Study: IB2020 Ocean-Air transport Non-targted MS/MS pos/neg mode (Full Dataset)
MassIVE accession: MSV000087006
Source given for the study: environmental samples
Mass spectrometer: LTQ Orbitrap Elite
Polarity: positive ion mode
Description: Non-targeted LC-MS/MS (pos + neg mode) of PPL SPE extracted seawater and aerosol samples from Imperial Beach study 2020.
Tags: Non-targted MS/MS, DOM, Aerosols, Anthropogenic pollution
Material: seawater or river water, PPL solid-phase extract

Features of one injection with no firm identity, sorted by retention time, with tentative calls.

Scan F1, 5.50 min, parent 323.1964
83.0836	36
117.0525	127
126.0907	540	C7H12NO+
131.0700	64	C6H11O3+
151.0747	111	C9H11O2+
161.0944	35
166.0857	276	C9H12NO2+
189.0890	40
198.1111	50	C10H16NO3+
203.1047	49
207.1366	56	C13H19O2+
210.1667	41
212.1173	110
216.0756	35
217.1208	63	C14H17O2+
231.1007	37
231.1372	43	C15H19O2+
235.1319	999	C14H19O3+
249.1111	51	C14H17O4+
259.1322	51	C16H19O3+
259.1689	39
263.1055	40
263.1227	70
287.1637	43
287.9984	52
291.1353	57
291.1690	665	C16H23N2O3+
305.1737	139
ID: Ion formula probably C17H27N2O4+. Confidence 0.59.

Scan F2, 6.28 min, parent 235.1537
59.0487	76	C3H7O+
83.0850	12
87.0435	29
89.0592	34
101.0954	18
103.0384	23
103.0748	65	C5H11O2+
107.0697	34
117.0540	999	C5H9O3+
119.0697	15
151.0748	32
175.0744	13
175.1111	19
175.1470	10
179.0912	15
189.1264	12
217.1212	15
217.1577	25
ID: Tentatively methyl 2-[2-(2-butoxyethoxy)ethoxy]acetate, CCCCOCCOCCOCC(=O)OC or a related isomer (C11H22O5, [M+H]+). Confidence 0.51.
Possible structures for C11H22O5 [M+H]+ (probability): methyl 2-[2-(2-butoxyethoxy)ethoxy]acetate, CCCCOCCOCCOCC(=O)OC: 38%; something else: 62%

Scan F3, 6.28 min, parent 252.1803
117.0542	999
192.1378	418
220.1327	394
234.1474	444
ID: The ion is C11H26NO5+. This ion alone may not settle the call.

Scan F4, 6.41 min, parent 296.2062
117.0536	999	C5H9O3+
145.1216	204	C8H17O2+
277.0654	239
ID: Ion formula probably C13H30NO6+. Confidence 0.85.

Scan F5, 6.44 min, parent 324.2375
69.8917	60
82.0140	64
91.0536	369	C7H7+
95.0587	74
99.0435	447	C5H7O2+
100.0747	114	C5H10NO+
115.9884	72
129.0693	999	C10H9+
207.1156	288
212.1170	168
240.1085	74
252.7490	69
287.9471	67
288.9999	73
291.8933	71
297.0176	73
301.0059	139
306.1502	163
306.2044	74
319.0157	68
322.0727	83
ID: Ion formula probably C15H34NO6+. Confidence 0.57.
Possible structures for C15H30O6 [M+NH4]+ (probability): CCCCCCCCCOC1OC(CO)C(O)C(O)C1O: 13%; something else: 87%

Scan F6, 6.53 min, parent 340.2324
57.0694	11
59.0486	36
73.0642	14
83.0849	17
89.0590	136	C4H9O2+
101.0953	66	C6H13O+ from *CCOCCCC
103.0746	56	C5H11O2+
107.0694	14
117.0538	999	C5H9O3+ from *CCOCC(=O)OC
118.0571	78
133.0851	42	C6H13O3+
145.1215	114	C8H17O2+ from *CCOCCOCCCC
146.1249	14
161.0800	89	C7H13O4+ from *CCOCCOCC(=O)OC
189.1477	29
207.1214	17
267.1421	39
322.2471	34
323.2021	15
ID: [M+NH4]+ of C15H30O7, probably CCCCOCCOCCOCCOCCOCC(=O)OC. Likely class: Carboxylic acids and derivatives. Confidence 0.73.
Possible structures for C15H30O7 [M+NH4]+ (probability): CCCCOCCOCCOCCOCCOCC(=O)OC: 73%; something else: 27%

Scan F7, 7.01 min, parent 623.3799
180.1013	17
194.1171	12
317.1850	15
373.2109	326	C21H29N2O4+
374.2140	79
498.2946	999	C28H40N3O5+
499.2977	362
500.3002	24
623.3787	184	C35H51N4O6+ (precursor)
ID: Ion formula probably C35H51N4O6+. Confidence 0.57.

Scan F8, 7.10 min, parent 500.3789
59.0487	561	C3H7O+
73.0641	206	C4H9O+
99.0804	64	C6H11O+
115.0750	75	C6H11O2+
117.0541	218	C5H9O3+
117.0904	999	C6H13O2+
131.0697	537	C6H11O3+
145.0854	355	C7H13O3+
175.1318	246	C9H19O3+
233.1165	195	C14H17O3+
233.1752	73
359.1242	51
427.1598	54
455.2151	135
482.2627	110
ID: [M+NH4]+ of C24H50O9, probably PPG (8), CC(O)COC(C)COC(C)COC(C)COC(C)COC(C)COC(C)COC(C)CO. Likely class: Organooxygen compounds. Confidence 0.75.
Possible structures for C24H50O9 [M+NH4]+ (probability): PPG (8), CC(O)COC(C)COC(C)COC(C)COC(C)COC(C)COC(C)COC(C)CO: 75%; CC(O)COCC(C)OC(C)(C)OC(C)COCC(C)OC(C)(C)OC(C)COCC(C)O: 5%; something else: 20%

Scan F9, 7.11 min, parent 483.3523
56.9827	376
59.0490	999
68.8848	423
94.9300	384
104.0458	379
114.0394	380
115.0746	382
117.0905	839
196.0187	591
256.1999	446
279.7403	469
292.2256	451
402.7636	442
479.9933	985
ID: [M+H]+ of C24H50O9, probably PPG (8), CC(O)COC(C)COC(C)COC(C)COC(C)COC(C)COC(C)COC(C)CO.

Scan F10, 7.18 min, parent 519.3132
447.2924	235	C23H43O8+
448.2964	51
488.2291	5
519.3135	999	C24H48NaO10+ (precursor)
ID: Ion formula probably C24H48NaO10+. Confidence 0.54.

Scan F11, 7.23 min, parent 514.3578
56.0865	96
59.0490	286	C3H7O+
66.0558	98
109.8724	96
117.0536	258	C5H9O3+
119.0569	108
129.0903	129	C7H13O2+
131.0698	999	C6H11O3+
143.1052	204	C8H15O2+
149.9954	104
215.8811	93
246.1464	198
264.1586	609	C15H22NO3+
273.2775	122	C17H37O2+
285.9528	115
336.1991	99
346.3626	106
371.2433	116
389.1688	531
426.8528	119
496.2844	216
503.9991	416
ID: The ion is C24H52NO10+. Likely class: Organooxygen compounds. A better scan would help confirm this. Confidence 0.98.

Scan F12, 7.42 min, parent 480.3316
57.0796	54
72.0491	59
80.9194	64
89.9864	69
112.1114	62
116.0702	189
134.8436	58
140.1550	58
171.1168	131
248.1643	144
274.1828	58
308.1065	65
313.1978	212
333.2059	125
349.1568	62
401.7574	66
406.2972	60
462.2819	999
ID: The ion is C27H46NO6+. A better scan would help confirm this.

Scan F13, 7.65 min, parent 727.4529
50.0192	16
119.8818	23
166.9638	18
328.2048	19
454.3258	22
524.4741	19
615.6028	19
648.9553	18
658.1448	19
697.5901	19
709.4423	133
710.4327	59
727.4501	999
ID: Ion formula probably C41H63N2O9+. A better scan would help confirm this.

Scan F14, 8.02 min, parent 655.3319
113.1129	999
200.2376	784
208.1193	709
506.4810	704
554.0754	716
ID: The ion is C33H51O13+. A better scan would help confirm this.

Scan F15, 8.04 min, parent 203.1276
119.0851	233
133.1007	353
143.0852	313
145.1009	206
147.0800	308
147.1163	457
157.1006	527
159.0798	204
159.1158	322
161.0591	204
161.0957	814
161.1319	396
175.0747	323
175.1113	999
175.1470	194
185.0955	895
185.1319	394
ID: The ion is C10H19O4+. May be an in-source fragment.

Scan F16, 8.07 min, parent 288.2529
70.0648	43	C4H8N+
88.0753	999	C4H10NO+
89.0784	41
106.0859	295	C4H12NO2+
107.0894	11
227.2002	725	C14H27O2+
228.2035	110
257.1557	11
271.1691	14
288.2570	384
ID: Tentatively Lauryl diethanolamide, CCCCCCCCCCCC(=O)N(CCO)CCO or a related isomer (C16H33NO3, [M+H]+). Likely class: Fatty Acyls. Confidence 0.61.
Possible structures for C16H33NO3 [M+H]+ (probability): Lauryl diethanolamide, CCCCCCCCCCCC(=O)N(CCO)CCO: 61%; 2-(2-hydroxyethylamino)ethyl dodecanoate, CCCCCCCCCCCC(=O)OCCNCCO: 6%; something else: 33%

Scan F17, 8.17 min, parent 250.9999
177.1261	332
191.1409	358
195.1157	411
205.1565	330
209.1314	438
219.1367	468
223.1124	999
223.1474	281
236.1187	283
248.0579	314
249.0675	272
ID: Ion formula probably C6H14Cl2O4P+. A better scan would help confirm this.

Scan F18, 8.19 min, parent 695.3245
214.2545	7
219.1909	5
347.0942	52	C12H20NaO10+
421.1308	10
533.2700	426	C27H42NaO9+
534.2731	139
535.2814	9
549.4970	6
695.3217	999	C33H52NaO14+ (precursor)
ID: Ion formula probably C33H52NaO14+.

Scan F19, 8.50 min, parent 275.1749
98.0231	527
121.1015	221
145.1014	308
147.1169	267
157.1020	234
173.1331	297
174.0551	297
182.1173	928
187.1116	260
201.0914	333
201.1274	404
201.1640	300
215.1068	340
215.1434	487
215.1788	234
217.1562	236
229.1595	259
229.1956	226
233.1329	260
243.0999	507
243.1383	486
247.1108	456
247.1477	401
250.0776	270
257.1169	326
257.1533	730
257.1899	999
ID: The ion is C16H23N2O2+. A better scan would help confirm this.
